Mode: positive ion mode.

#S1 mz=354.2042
56.9571,24 60.0450,41(C2H6NO+) 65.0687,23 70.0655,178(C4H8N+) 72.0811,463(C4H10N+)
73.0288,27(C3H5O2+) 74.0605,42(C3H8NO+) 81.0337,28(C5H5O+) 84.0445,56(C4H6NO+) 84.0809,160(C5H10N+)
86.0965,213(C5H12N+) 89.0599,53 95.0609,35(C5H7N2+) 102.0550,42(C4H8NO2+) 109.8955,25
110.0714,410(C5H8N3+) 112.0872,36(C5H10N3+) 116.0707,38(C5H10NO2+) 120.0808,104(C8H10N+) 129.1023,38(C6H13N2O+)
130.0867,42(C6H12NO2+) 130.0972,46(C5H12N3O+) 136.0758,38(C8H10NO+) 147.1132,32(C6H15N2O2+) 149.0714,27(C8H9N2O+)
156.0772,126(C6H10N3O2+) 161.0927,48(C6H13N2O3+) 166.0859,43(C9H12NO2+) 171.1492,37(C9H19N2O+) 189.0873,32(C7H13N2O4+)
208.0959,27(C11H14NO3+) 308.1967,330(C16H26N3O3+ (CH2O2 lost)) 354.2032,999(C17H28N3O5+ precursor)
ID: Best ion formula, uncertain: C17H28N3O5+. It comes off at 1.4 min.

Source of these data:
Organism: Mus musculus
Instrument: Q Exactive
Study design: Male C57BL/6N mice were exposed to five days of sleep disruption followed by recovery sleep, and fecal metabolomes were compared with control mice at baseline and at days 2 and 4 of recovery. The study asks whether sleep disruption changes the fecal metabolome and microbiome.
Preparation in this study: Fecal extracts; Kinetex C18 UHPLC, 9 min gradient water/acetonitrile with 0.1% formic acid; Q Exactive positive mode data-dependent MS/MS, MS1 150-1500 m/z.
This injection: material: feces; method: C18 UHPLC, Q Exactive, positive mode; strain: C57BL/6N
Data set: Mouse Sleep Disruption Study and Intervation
